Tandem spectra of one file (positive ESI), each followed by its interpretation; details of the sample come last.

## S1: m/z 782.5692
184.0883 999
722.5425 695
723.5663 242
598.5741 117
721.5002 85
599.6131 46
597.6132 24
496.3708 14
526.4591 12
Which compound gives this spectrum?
Likely the lipid PC 36:4 (C44H80NO8P, [M+H]+). Observed at 1129 s.

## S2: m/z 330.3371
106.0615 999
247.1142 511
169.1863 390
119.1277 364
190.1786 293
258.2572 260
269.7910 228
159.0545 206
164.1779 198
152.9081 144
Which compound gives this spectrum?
Ion formula probably C20H44NO2+. Some main peaks are unassigned, so the spectrum may be mixed. Observed at 1097 s.

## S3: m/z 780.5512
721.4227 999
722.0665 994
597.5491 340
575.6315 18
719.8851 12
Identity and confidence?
The ion is C42H80NNaO8P+. A better scan would help confirm this. Some main peaks are unassigned, so the spectrum may be mixed. Observed at 1129 s.

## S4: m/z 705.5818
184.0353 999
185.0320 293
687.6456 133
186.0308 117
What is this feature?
Ion formula probably C47H77O4+. A better scan would help confirm this. Some main peaks are unassigned, so the spectrum may be mixed. Observed at 1113 s.

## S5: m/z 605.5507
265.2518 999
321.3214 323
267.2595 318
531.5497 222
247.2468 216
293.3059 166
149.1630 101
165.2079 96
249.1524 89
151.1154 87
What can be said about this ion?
The ion is C39H73O4+. Observed at 1128 s.

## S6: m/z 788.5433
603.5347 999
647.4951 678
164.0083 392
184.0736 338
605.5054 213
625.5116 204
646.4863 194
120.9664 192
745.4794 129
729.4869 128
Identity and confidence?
Peaks explained: 603.5347 C39H71O4+, 184.0736 C5H15NO4P+. Likely formula C42H78NO10P ([M+H]+, ion C42H79NO10P+). Observed at 1094 s.

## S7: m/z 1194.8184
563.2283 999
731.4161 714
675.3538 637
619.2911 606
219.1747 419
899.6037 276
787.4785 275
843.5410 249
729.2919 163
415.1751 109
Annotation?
Ion formula probably C73H112NO12+. Observed at 1134 s.

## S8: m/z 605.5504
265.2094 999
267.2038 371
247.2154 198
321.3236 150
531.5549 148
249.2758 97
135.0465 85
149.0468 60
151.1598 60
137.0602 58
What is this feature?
The ion is C39H73O4+. A better scan would help confirm this. Some main peaks are unassigned, so the spectrum may be mixed. Observed at 1136 s.

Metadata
Species: Homo sapiens
Mass spectrometer: LTQ Orbitrap Velos
Run details: time: 48 h; material: cells; treatment: viral protein NSP10 plasmid; strain: HEK293T
Title: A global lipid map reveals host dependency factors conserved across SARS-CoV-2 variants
